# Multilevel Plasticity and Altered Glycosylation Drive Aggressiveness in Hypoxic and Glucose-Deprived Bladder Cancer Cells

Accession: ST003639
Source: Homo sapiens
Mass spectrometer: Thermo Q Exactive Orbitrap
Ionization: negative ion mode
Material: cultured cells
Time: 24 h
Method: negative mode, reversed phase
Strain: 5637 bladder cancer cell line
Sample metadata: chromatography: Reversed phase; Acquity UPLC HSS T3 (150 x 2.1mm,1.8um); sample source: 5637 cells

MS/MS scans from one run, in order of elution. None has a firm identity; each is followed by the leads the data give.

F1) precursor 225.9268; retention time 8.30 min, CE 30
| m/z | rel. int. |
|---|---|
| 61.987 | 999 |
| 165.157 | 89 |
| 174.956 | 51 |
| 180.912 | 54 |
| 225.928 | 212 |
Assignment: Reads as inorganic or metal-containing ion.

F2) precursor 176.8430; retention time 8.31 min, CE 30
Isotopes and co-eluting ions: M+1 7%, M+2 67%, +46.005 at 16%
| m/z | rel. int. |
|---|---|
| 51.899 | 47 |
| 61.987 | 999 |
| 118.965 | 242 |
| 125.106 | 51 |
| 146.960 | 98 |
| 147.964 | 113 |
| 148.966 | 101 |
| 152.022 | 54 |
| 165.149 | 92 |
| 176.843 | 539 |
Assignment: Reads as inorganic or metal-containing ion.

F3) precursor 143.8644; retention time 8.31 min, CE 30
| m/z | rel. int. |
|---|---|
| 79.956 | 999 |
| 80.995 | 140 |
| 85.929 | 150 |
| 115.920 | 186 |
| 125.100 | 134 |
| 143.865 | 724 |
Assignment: Reads as inorganic or metal-containing ion. The spectrum may be mixed.

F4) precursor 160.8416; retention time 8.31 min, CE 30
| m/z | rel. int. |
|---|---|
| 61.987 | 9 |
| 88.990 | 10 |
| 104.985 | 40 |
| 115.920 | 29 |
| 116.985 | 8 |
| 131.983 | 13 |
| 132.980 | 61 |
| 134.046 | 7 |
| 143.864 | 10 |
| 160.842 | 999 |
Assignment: Reads as inorganic or metal-containing ion.

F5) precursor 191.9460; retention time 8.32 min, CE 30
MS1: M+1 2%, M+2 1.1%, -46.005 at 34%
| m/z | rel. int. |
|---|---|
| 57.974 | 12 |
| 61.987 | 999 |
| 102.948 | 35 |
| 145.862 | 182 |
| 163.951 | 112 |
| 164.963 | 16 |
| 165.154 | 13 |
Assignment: Reads as inorganic or metal-containing ion.

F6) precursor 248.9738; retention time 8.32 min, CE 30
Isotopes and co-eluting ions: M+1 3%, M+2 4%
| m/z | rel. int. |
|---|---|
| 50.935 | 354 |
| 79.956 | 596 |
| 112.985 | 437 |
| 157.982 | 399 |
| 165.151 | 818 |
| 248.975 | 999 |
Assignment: Reads as inorganic or metal-containing ion.

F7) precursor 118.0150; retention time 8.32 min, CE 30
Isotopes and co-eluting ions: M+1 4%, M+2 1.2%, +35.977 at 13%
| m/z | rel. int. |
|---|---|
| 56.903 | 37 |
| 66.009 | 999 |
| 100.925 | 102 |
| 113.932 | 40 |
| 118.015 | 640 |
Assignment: Composition C3H4NO4-; not identified further. A better scan would help confirm this.

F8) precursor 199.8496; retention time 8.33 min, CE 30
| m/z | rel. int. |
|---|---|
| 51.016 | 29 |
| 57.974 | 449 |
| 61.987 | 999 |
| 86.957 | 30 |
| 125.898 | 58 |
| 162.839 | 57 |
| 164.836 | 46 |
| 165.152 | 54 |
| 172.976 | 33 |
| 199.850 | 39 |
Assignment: Reads as inorganic or metal-containing ion. The spectrum may be mixed.

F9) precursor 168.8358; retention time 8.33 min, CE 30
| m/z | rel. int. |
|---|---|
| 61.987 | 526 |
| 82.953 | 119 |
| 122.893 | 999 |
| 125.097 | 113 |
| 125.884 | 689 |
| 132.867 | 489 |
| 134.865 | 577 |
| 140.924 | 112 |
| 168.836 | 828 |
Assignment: Reads as inorganic or metal-containing ion.

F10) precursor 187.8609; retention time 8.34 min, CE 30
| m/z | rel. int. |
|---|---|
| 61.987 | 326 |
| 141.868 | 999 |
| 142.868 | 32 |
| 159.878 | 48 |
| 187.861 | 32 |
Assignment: Reads as inorganic or metal-containing ion.

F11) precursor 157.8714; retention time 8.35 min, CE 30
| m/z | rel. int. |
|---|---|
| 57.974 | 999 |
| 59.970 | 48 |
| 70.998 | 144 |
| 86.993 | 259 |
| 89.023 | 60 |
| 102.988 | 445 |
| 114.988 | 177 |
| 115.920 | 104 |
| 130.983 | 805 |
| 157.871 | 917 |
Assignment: Reads as inorganic or metal-containing ion.

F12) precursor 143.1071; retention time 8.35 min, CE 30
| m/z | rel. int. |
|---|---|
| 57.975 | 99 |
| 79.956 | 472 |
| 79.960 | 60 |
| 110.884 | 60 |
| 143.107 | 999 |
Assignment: Reads as inorganic or metal-containing ion. A better scan would help confirm this. The spectrum may be mixed.

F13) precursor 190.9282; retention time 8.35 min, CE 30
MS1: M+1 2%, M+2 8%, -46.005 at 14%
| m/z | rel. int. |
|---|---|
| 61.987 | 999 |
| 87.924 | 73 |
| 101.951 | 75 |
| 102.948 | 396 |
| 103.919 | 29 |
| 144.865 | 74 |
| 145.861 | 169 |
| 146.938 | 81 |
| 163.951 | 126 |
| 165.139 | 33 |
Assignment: Reads as inorganic or metal-containing ion.

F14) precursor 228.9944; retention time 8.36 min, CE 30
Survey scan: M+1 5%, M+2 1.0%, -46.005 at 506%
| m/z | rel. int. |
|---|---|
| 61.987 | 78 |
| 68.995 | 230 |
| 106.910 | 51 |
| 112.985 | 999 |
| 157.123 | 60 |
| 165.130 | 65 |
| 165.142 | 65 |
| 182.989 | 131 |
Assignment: Composition C4H3F6O4-; not identified further. A better scan would help confirm this.

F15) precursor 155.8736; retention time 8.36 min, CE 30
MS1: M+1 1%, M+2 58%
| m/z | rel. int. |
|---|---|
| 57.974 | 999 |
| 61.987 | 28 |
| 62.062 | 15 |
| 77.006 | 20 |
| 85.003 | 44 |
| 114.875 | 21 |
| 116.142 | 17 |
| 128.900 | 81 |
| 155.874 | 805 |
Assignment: Reads as inorganic or metal-containing ion.

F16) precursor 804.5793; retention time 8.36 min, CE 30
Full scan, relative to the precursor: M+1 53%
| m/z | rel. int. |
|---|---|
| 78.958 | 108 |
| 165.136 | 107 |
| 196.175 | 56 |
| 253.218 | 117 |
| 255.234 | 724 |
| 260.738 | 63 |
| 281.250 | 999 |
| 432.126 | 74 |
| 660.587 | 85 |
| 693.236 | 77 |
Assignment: Likely the lipid PC 34:1 (C42H82NO8P, [M+HCOO]-).
Peaks:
253.218 C16H29O2-
255.234 C16H31O2-
281.250 C18H33O2-

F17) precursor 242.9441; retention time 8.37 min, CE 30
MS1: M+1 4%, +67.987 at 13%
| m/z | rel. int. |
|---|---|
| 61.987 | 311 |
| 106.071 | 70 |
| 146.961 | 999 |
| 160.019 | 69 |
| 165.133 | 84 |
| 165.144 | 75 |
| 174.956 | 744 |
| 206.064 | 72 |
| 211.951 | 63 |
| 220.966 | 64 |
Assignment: Reads as inorganic or metal-containing ion.

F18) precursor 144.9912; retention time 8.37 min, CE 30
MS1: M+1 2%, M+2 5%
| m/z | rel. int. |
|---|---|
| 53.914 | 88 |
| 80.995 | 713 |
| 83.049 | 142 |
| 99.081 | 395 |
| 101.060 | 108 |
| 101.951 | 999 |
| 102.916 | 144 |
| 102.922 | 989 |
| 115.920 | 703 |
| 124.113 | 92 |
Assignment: Reads as inorganic or metal-containing ion.

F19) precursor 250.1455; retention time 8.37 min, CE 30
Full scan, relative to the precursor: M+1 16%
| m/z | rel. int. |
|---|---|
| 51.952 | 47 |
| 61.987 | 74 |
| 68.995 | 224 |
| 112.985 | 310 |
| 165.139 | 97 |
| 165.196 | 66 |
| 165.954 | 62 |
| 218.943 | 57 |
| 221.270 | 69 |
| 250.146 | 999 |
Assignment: Best ion formula, uncertain: C14H20NO3-. A better scan would help confirm this.

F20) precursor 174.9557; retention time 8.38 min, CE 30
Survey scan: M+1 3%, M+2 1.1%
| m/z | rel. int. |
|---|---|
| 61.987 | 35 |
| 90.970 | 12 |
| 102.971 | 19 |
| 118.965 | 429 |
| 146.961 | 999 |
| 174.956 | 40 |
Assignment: Reads as inorganic or metal-containing ion.

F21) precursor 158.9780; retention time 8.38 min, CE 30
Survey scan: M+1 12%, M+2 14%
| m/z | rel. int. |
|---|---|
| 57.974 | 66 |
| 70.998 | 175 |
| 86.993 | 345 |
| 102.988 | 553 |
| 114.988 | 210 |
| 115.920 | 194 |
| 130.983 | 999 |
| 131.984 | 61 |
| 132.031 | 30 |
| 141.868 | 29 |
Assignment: Precursor loses CO to 130.983, CO2 to 114.988.

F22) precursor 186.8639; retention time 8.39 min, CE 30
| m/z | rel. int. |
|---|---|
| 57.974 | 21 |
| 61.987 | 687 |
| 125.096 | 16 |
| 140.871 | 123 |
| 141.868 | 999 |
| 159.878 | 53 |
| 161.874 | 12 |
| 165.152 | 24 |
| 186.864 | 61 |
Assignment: Reads as inorganic or metal-containing ion.

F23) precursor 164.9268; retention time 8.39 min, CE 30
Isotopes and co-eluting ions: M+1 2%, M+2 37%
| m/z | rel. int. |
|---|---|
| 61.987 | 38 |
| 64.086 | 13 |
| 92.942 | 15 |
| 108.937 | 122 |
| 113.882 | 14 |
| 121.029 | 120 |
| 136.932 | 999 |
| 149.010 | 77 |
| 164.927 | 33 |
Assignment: Reads as inorganic or metal-containing ion.

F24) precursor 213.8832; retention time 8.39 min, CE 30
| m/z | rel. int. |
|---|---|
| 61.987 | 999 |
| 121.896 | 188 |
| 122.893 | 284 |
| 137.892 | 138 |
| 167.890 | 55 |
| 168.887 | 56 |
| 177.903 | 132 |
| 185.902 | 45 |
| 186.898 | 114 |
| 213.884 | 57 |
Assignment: Reads as inorganic or metal-containing ion.

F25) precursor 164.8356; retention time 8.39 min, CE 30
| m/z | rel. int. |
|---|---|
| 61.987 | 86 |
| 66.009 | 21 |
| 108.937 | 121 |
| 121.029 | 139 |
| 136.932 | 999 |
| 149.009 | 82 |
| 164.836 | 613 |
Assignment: Reads as inorganic or metal-containing ion. The spectrum may be mixed.

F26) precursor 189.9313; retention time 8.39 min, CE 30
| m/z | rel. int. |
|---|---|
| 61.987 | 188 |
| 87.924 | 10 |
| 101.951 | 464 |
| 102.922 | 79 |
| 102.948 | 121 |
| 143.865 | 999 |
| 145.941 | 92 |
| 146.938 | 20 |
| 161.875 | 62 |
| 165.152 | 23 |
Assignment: Reads as inorganic or metal-containing ion. The spectrum may be mixed.

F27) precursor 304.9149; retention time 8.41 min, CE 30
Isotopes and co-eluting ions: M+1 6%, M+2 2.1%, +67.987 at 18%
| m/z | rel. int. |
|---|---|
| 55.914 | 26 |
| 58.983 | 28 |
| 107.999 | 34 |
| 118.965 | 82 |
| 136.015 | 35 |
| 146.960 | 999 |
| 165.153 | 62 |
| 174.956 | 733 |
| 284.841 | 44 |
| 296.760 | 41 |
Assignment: Reads as inorganic or metal-containing ion.

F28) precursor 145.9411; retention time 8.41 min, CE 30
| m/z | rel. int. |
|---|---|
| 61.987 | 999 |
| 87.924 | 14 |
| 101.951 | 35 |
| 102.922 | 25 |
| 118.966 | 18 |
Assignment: Reads as inorganic or metal-containing ion. The spectrum may be mixed.

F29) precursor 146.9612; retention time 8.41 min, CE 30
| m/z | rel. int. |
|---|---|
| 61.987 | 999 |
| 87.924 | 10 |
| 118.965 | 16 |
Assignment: Reads as inorganic or metal-containing ion. The spectrum may be mixed.

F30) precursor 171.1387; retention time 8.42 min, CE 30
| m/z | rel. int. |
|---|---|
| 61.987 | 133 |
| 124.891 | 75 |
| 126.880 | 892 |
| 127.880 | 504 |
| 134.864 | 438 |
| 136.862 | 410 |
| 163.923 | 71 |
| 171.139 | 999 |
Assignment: Composition C10H19O2-; not identified further. Much of the strong signal is not assigned to this ion. The spectrum may be mixed.

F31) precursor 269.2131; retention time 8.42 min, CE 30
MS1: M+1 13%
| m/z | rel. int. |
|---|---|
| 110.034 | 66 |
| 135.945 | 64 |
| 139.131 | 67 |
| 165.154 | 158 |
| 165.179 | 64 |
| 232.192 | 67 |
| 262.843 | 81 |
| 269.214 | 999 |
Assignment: Best ion formula, uncertain: C16H29O3-. A better scan would help confirm this.

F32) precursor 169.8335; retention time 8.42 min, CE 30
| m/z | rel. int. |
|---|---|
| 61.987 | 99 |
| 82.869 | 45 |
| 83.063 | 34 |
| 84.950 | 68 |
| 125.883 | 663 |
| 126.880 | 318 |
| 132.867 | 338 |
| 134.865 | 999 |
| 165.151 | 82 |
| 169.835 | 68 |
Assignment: Reads as inorganic or metal-containing ion.

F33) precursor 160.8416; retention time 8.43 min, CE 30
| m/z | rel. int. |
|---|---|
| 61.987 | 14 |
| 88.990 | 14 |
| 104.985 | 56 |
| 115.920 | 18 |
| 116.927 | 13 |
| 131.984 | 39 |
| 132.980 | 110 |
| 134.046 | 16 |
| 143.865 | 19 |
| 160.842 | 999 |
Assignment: Reads as inorganic or metal-containing ion.

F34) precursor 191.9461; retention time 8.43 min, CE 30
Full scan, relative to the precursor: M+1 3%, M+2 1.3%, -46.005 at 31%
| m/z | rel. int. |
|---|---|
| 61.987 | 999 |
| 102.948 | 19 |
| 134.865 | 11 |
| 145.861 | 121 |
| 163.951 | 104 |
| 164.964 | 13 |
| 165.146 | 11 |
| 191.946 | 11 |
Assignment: Reads as inorganic or metal-containing ion.
